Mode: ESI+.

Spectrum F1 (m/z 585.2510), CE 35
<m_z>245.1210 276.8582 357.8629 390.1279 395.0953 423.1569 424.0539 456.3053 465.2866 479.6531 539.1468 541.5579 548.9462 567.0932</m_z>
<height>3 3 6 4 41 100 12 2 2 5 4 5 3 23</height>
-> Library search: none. Ranked ion formulas (unconfirmed): C26H42N4O7PS+ (score 0.26, explains 52%). Elutes at 38.9 min.

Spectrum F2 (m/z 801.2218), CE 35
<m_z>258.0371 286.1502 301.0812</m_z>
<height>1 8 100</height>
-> Ion formula C38H41O19+; adduct and structure open. This scan alone may not settle the call. Some main peaks are unassigned, so the spectrum may be mixed. Elutes at 39.0 min.

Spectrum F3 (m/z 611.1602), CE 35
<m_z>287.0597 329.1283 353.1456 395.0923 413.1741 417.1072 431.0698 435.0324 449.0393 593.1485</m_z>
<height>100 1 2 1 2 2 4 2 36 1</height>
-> Ion formula C27H31O16+; adduct and structure open. This scan alone may not settle the call. Elutes at 42.0 min.
Annotated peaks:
287.0597 C8H15O11+

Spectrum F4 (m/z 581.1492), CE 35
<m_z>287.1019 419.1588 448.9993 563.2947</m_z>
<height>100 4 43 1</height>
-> Ion formula C26H29O15+; adduct and structure open. This scan alone may not settle the call. Some main peaks are unassigned, so the spectrum may be mixed. Elutes at 43.2 min.

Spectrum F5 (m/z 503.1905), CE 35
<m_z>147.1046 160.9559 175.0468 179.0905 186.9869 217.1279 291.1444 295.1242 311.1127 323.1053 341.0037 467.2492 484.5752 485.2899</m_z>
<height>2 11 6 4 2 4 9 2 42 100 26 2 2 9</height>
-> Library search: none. Formula: undetermined. Elutes at 43.3 min.

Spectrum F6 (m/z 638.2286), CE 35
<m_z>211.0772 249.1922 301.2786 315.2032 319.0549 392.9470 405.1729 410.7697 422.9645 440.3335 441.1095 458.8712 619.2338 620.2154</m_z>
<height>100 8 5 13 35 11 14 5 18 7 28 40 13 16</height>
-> Tentative composition C26H40NO17+. This scan alone may not settle the call. Elutes at 44.1 min.

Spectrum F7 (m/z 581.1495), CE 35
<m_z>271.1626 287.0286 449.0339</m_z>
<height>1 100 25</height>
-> Ion formula C26H29O15+; adduct and structure open. This scan alone may not settle the call. Some main peaks are unassigned, so the spectrum may be mixed. Elutes at 44.3 min.

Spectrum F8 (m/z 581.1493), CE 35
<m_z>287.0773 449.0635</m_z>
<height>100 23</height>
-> Tentative composition C26H29O15+. This scan alone may not settle the call. Elutes at 44.3 min.
Annotated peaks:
287.0773 C12H15O8+

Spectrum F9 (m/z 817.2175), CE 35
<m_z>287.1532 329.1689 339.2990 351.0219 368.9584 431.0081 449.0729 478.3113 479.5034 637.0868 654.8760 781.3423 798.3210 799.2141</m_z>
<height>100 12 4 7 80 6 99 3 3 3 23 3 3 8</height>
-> Tentative composition C38H41O20+. This scan alone may not settle the call. Elutes at 44.8 min.
Annotated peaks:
449.0729 C20H17O12+
431.0081 C15H11O15+
368.9584 C9H5O16+

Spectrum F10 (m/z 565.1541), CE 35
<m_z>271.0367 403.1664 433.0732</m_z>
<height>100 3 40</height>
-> Tentative composition C26H29O14+. This scan alone may not settle the call. Elutes at 46.1 min.

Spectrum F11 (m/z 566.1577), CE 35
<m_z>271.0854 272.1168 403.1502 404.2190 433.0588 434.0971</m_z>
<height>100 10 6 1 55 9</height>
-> Tentative composition C26H29O14+. What was isolated is the M+1 isotope of that ion. Elutes at 46.3 min.

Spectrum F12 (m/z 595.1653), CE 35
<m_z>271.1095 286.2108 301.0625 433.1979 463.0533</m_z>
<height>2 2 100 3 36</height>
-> Tentative composition C27H31O15+. This scan alone may not settle the call. Elutes at 46.5 min.

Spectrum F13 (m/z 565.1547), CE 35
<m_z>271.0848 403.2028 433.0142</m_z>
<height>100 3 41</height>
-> Tentative composition C26H29O14+. This scan alone may not settle the call. Some main peaks are unassigned, so the spectrum may be mixed. Elutes at 46.6 min.

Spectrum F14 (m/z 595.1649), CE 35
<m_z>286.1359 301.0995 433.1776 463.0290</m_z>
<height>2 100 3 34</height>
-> Tentative composition C27H31O15+. This scan alone may not settle the call. Elutes at 47.0 min.

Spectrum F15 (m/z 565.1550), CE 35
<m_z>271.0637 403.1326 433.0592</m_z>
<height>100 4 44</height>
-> Tentative composition C26H29O14+. This scan alone may not settle the call. Elutes at 47.2 min.

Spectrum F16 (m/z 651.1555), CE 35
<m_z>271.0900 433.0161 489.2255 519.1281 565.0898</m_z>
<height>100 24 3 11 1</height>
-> Tentative composition C29H31O17+. This scan alone may not settle the call. Some main peaks are unassigned, so the spectrum may be mixed. Elutes at 47.3 min.

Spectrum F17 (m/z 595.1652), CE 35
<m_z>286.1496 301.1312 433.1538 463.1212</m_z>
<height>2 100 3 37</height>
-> Tentative composition C27H31O15+. This scan alone may not settle the call. Elutes at 47.5 min.

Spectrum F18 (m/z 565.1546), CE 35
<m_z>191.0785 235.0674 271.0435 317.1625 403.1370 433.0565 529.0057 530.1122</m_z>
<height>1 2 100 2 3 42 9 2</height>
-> Tentative composition C26H29O14+. This scan alone may not settle the call. Elutes at 47.7 min.

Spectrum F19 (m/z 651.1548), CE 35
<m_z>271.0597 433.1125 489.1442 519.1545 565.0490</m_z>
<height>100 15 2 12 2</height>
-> Tentative composition C29H31O17+. Elutes at 47.9 min.
Annotated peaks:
433.1125 C21H21O10+
271.0597 C15H11O5+
Chance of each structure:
Apigenin 7-O-(6''-malonyl-apiosyl-glucoside), O=C(O)CC(=O)OCC1OC(OCC2OC(Oc3cc(O)c4c(=O)cc(-c5ccc(O)cc5)oc4c3)C(O)C(O)C2O)C(O)C1O as [M+H]+ (0.18)
O=C(O)CC(=O)OCC1OC(Oc2cc3c(O)cc(O)cc3[o+]c2-c2ccc(O)cc2)C(OC2OCC(O)C(O)C2O)C(O)C1O as [M]+ (0.07)
Malonylapiin, O=C(O)CC(=O)OCC1OC(Oc2cc(O)c3c(=O)cc(-c4ccc(O)cc4)oc3c2)C(OC2OCC(O)(CO)C2O)C(O)C1O as [M+H]+ (0.07)
not listed (0.68)

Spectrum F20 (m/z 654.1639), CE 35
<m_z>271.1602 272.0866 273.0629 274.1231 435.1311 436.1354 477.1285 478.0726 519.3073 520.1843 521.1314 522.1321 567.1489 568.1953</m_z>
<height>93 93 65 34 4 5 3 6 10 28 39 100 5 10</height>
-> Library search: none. Ranked ion formulas (unconfirmed): C20H36N3O19S+ (score 0.46, explains 92%). Elutes at 48.2 min.

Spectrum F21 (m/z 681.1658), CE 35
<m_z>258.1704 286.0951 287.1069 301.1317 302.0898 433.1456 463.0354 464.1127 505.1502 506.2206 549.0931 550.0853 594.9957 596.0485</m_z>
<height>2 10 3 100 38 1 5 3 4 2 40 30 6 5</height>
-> Tentative composition C30H33O18+. This scan alone may not settle the call. Some main peaks are unassigned, so the spectrum may be mixed. Elutes at 48.8 min.

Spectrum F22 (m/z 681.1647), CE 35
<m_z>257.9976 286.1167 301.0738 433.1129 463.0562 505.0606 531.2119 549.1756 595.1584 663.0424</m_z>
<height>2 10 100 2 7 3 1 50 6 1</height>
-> Tentative composition C30H33O18+. This scan alone may not settle the call. Elutes at 49.3 min.

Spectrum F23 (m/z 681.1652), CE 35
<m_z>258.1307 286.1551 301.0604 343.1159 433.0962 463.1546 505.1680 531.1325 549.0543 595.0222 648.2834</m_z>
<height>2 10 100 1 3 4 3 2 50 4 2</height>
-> Tentative composition C30H33O18+. This scan alone may not settle the call. Some main peaks are unassigned, so the spectrum may be mixed. Elutes at 49.8 min.

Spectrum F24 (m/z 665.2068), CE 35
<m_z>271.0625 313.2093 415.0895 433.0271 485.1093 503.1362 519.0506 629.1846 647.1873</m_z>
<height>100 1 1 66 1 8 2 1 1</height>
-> Tentative composition C31H37O16+. Elutes at 49.9 min.

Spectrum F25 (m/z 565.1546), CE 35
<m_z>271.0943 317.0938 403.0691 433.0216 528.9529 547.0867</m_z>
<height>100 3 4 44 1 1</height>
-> Tentative composition C26H29O14+. This scan alone may not settle the call. Elutes at 50.3 min.

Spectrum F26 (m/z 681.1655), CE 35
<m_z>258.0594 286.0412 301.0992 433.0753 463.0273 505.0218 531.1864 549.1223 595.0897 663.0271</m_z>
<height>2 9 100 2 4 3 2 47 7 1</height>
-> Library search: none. Ranked ion formulas (unconfirmed): C24H34N4O17P+ (score 0.09, explains 97%). Mass differences fit C5H8O4 to 549.1223. Elutes at 50.4 min.

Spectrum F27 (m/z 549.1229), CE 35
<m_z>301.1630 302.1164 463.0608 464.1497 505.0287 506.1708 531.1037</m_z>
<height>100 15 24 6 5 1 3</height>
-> Tentative composition C25H25O14+. This scan alone may not settle the call. Elutes at 51.5 min.

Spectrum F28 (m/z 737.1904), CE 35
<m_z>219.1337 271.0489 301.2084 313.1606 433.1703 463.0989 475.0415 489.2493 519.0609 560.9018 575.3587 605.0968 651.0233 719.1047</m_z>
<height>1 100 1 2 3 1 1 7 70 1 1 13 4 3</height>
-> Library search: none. Ranked ion formulas (unconfirmed): C27H38N4O18P+ (score 0.10, explains 84%). Elutes at 51.5 min.

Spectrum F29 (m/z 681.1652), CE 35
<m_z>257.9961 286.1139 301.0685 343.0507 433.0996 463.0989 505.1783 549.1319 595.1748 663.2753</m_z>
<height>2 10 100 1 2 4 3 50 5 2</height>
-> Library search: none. Ranked ion formulas (unconfirmed): C24H34N4O17P+ (score 0.13, explains 96%). Elutes at 52.0 min.

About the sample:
Listed for the study as a whole: Petroselinum crispum, blank sample
MS platform: LTQ-FT (Thermo Fisher Scientific)
This injection: treatment: greenhouse grown; cultivar: Paramount; tissue: shoot; organism: Petroselinum crispum
Title: LC-MS analysis of parsley
